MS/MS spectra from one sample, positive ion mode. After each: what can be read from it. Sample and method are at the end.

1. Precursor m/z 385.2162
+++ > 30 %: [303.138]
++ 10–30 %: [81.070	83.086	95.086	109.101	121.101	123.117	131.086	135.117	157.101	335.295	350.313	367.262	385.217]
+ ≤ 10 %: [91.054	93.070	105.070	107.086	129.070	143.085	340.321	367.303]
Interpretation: Candidate ion formulas, none certain: C27H29O2+ 0.59. If C27H29O2+: main product ions: 303.138 C21H19O2+, 157.101 C12H13+, 143.085 C11H11+, 135.117 C10H15+, 131.086 C10H11+, 129.070 C10H9+, 123.117 C9H15+, 121.101 C9H13+, 109.101 C8H13+, 107.086 C8H11+, 105.070 C8H9+, 95.086 C7H11+, 93.070 C7H9+, 91.054 C7H7+, 83.086 C6H11+, 81.070 C6H9+. Retention time: 11.1 min.

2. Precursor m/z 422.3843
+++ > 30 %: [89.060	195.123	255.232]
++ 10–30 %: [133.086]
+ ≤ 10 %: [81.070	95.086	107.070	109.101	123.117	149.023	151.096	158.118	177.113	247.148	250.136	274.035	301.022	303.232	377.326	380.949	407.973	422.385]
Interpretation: Likely formula C23H48O5 ([M+NH4]+, ion C23H52NO5+). Retention time: 11.1 min.
Peak assignments: 422.385 C23H52NO5+ precursor; 195.123 C8H19O5+; 151.096 C6H15O4+; 107.070 C4H11O3+; 95.086 C7H11+

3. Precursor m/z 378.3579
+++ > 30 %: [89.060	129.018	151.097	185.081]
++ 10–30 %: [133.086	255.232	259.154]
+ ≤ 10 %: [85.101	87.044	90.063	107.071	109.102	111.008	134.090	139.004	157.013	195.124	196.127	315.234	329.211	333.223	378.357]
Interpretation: Tentative composition C21H48NO4+. Retention time: 11.1 min.

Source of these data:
Source given for the study: environmental samples
Mass spectrometer: Q Exactive
Study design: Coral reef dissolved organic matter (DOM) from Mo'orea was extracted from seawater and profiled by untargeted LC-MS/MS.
Material: seawater DOM (PPL extract)
Setting: coral reef, Mo'orea
Method: Q Exactive LC-MS/MS, PPL extract
Study: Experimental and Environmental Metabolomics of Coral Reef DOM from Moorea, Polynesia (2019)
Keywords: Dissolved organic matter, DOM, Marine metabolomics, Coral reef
